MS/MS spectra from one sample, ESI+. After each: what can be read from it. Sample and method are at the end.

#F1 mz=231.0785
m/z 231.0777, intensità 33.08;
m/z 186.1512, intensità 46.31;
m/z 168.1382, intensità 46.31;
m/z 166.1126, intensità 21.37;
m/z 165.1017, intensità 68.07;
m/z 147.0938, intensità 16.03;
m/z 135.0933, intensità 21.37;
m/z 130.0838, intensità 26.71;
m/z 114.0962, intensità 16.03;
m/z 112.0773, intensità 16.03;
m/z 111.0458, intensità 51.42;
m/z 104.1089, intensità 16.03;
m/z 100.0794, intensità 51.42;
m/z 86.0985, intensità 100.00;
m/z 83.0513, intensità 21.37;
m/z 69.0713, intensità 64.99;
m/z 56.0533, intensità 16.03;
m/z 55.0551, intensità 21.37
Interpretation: Fragments with one fitting formula: 83.0513 C5H7O+, 69.0713 C5H9+, 55.0551 C4H7+. Retention time: 1.3 min.

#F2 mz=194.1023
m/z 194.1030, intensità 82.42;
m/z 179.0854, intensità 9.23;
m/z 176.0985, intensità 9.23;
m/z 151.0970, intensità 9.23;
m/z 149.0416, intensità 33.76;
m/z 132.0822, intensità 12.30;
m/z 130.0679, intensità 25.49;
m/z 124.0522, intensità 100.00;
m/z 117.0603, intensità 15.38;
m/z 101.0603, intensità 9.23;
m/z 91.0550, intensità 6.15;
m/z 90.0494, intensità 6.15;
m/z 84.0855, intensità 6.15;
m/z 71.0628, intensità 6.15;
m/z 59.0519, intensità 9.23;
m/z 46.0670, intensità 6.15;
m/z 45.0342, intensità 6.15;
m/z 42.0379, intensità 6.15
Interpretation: Fragments with one fitting formula: 132.0822 C9H10N+, 91.0550 C7H7+, 46.0670 C2H8N+, 45.0342 C2H5O+. Retention time: 1.3 min.

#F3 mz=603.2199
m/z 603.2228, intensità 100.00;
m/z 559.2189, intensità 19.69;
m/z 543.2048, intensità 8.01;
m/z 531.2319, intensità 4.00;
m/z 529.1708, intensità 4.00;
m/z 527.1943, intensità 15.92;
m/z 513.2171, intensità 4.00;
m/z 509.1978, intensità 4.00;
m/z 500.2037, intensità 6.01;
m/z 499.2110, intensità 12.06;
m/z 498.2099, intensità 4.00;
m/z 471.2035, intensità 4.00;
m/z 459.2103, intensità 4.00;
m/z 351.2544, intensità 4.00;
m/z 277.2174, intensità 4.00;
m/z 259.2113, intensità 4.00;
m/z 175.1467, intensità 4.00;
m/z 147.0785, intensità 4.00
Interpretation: Precursor loses C2H4O2 to 543.2048. Retention time: 1.3 min.

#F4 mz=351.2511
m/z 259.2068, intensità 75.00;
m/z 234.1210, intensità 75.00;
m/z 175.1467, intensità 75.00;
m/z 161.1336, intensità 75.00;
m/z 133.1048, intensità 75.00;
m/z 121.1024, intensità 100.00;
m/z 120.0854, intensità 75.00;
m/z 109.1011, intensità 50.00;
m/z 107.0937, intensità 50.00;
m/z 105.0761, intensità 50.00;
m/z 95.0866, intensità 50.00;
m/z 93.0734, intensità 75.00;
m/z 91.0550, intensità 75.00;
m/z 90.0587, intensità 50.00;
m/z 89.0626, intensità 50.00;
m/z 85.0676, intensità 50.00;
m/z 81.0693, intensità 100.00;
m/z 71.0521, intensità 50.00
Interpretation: C21H35O4+; most likely C21H34O4 as [M+H]+. No structure assigned. Some main peaks are unassigned, so the spectrum may be mixed. Retention time: 1.3 min.

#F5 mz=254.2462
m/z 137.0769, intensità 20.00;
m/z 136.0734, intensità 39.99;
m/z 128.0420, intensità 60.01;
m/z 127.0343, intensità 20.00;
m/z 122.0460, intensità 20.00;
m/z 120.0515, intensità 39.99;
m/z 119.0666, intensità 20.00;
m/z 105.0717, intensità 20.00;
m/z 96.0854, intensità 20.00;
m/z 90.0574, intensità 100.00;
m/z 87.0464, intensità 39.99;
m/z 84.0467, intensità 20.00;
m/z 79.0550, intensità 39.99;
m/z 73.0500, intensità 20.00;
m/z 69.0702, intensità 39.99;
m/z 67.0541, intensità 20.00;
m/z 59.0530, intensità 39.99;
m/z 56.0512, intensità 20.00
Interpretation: Ion formula probably C16H32NO+. Some main peaks are unassigned, so the spectrum may be mixed. Retention time: 1.3 min.

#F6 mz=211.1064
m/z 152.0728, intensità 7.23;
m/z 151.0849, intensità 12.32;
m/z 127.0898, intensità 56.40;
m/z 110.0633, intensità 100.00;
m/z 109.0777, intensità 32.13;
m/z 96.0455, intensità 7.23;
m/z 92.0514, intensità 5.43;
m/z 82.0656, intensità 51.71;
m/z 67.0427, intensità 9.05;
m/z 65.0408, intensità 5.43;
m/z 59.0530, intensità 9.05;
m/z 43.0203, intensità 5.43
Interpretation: Ion formula probably C10H15N2O3+. The call may need more than this one scan. Some main peaks are unassigned, so the spectrum may be mixed. Retention time: 1.3 min.

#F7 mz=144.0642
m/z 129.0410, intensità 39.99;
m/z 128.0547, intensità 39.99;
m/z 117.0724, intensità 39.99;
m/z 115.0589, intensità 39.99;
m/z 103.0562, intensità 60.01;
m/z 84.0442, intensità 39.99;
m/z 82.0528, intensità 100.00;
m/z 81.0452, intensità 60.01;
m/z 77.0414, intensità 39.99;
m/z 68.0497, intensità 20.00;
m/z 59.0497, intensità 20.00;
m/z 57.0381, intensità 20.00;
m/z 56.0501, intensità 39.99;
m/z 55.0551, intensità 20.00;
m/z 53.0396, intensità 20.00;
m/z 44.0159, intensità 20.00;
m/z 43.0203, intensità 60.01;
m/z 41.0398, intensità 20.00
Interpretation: Ion formula probably C6H10NO3+. Some main peaks are unassigned, so the spectrum may be mixed. Retention time: 1.3 min.

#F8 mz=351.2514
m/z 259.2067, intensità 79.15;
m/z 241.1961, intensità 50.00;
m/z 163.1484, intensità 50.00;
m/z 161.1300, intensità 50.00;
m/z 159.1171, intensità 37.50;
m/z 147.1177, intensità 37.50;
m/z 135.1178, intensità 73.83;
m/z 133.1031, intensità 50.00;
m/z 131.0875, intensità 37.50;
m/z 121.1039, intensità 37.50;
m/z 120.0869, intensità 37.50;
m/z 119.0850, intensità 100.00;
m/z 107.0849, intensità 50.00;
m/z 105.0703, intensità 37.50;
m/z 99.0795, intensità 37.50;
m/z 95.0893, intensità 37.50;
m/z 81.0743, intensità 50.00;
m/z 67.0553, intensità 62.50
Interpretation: C21H35O4+; most likely C21H34O4 as [M+H]+. No structure assigned. Retention time: 1.3 min.
Fragment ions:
- m/z 259.2067 C18H27O+
- m/z 241.1961 C18H25+
- m/z 163.1484 C12H19+
- m/z 159.1171 C12H15+
- m/z 147.1177 C11H15+
- m/z 135.1178 C10H15+
- m/z 133.1031 C10H13+
- m/z 131.0875 C10H11+
- m/z 119.0850 C9H11+
- m/z 107.0849 C8H11+
- m/z 105.0703 C8H9+
- m/z 67.0553 C5H7+

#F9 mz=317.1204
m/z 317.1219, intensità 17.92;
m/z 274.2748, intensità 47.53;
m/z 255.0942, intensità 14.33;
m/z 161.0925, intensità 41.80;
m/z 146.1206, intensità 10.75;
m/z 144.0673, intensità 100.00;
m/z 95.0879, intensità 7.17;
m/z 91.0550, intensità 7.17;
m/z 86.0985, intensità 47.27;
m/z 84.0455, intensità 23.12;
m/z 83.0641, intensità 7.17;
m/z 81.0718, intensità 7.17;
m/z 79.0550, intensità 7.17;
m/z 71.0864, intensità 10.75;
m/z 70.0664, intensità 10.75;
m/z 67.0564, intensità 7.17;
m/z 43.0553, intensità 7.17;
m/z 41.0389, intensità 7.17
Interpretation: Fragments with one fitting formula: 161.0925 C6H13N2O3+, 86.0985 C5H12N+, 84.0455 C4H6NO+, 81.0718 C6H9+, 79.0550 C6H7+, 71.0864 C5H11+, 70.0664 C4H8N+, 43.0553 C3H7+, 41.0389 C3H5+. Possible markers: 86.0985 (leucine or isoleucine immonium), 84.0455 (glutamate or glutamine fragment). Retention time: 1.3 min.

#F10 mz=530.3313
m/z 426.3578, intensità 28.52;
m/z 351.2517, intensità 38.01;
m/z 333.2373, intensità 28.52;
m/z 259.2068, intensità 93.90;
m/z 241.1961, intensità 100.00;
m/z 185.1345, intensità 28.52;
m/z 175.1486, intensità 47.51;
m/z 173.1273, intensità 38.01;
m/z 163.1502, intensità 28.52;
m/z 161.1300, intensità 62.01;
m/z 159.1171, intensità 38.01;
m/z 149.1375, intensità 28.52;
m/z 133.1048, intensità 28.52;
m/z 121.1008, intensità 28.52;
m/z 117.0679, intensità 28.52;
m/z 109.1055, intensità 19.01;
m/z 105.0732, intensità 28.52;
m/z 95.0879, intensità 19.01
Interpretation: Fragments with one fitting formula: 163.1502 C12H19+. Retention time: 1.3 min.

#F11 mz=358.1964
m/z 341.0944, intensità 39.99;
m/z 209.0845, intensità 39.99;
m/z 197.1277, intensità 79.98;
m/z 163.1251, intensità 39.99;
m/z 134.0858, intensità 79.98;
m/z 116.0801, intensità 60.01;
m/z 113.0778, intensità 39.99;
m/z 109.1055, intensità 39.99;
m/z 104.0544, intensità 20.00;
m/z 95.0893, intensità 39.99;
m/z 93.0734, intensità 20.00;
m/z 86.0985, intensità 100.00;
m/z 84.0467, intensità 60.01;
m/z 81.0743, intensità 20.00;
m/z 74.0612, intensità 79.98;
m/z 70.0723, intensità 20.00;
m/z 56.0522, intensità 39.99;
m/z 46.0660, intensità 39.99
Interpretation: Fragments with one fitting formula: 86.0985 C5H12N+, 74.0612 C3H8NO+, 46.0660 C2H8N+. Possible markers: 86.0985 (leucine or isoleucine immonium). Retention time: 1.3 min.

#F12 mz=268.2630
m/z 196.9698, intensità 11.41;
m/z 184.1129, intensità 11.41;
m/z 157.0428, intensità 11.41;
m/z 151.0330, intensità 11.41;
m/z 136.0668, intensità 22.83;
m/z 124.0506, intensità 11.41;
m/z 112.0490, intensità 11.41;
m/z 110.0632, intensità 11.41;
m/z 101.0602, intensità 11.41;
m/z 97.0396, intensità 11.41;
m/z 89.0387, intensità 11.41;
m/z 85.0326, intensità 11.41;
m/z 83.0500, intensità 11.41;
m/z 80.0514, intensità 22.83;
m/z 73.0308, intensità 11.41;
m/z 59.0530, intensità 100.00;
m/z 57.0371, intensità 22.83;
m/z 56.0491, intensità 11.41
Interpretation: Ion formula probably C17H34NO+. This ion alone may not settle the call. Some main peaks are unassigned, so the spectrum may be mixed. Retention time: 1.3 min.

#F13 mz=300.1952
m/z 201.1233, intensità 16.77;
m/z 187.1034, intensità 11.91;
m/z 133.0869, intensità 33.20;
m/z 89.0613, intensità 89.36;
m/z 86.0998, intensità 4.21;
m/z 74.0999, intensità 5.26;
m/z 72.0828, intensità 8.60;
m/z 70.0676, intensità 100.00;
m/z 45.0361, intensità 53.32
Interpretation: Ion formula probably C19H26NO2+. The call may need more than this one scan. Some main peaks are unassigned, so the spectrum may be mixed. Retention time: 1.3 min.

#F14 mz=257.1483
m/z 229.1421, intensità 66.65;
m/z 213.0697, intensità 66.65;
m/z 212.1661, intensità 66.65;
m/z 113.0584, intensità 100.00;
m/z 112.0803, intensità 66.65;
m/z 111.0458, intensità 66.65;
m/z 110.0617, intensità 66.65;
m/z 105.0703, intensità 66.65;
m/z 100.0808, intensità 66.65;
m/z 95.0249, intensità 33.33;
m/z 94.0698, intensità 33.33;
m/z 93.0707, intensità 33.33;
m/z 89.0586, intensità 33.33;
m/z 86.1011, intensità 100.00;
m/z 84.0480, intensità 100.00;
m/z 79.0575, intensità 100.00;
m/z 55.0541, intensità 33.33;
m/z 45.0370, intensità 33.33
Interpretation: Ion formula C12H21N2O4+; adduct and structure open. This ion alone may not settle the call. Some main peaks are unassigned, so the spectrum may be mixed. Retention time: 1.3 min.

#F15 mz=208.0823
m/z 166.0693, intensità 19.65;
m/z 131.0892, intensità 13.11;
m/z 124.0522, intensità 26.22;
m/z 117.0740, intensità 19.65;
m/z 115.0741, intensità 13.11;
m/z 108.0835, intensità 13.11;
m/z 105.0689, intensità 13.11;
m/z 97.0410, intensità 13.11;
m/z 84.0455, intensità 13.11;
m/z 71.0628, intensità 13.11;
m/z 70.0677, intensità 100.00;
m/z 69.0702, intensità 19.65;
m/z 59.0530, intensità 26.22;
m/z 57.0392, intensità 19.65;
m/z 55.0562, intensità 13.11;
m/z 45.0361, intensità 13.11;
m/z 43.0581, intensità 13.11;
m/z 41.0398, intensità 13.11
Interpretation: Fragments with one fitting formula: 97.0410 C4H5N2O+, 84.0455 C4H6NO+, 55.0562 C4H7+, 41.0398 C3H5+. Retention time: 1.3 min.

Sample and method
Organism: Haliotis discus hannai
Instrument: ABI Sciex 5600 TripleTOF
Material: hepatopancreas
Treatment: 31 °C acute heat for 3 hours
Method: positive ion mode, HILIC
Acclimation: 30 °C for 62 days
Sample: chromatography: HILIC; Acquity UPLC BEH Amide (100 x 2.1mm, 1.7µm); heat exposure: group H exposure to 31°C for 3hours
Dataset: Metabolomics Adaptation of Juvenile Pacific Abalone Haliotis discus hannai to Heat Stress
